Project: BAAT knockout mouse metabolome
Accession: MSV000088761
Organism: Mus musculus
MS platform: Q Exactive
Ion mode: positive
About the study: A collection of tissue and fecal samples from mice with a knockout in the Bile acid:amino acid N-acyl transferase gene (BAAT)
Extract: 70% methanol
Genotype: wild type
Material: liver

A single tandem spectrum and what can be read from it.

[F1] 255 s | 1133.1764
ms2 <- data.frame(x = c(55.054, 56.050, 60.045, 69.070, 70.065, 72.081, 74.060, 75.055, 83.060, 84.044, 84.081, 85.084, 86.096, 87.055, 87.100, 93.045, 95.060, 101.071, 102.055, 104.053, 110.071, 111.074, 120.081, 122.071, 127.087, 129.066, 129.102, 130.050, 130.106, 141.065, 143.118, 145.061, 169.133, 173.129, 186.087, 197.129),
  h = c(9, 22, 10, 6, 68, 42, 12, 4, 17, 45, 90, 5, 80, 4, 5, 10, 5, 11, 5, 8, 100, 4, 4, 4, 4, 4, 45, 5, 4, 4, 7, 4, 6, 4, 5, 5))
Low-mass fragments fit 129.102 C6H13N2O+, 110.071 C5H8N3+, 86.096 C5H12N+, 84.081 C5H10N+, 84.044 C4H6NO+, 72.081 C4H10N+, 70.065 C4H8N+, 56.050 C3H6N+. Possible markers: 110.071 (histidine immonium), 86.096 (leucine or isoleucine immonium), 84.081 (lysine or pipecolate immonium). Formula: undetermined. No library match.
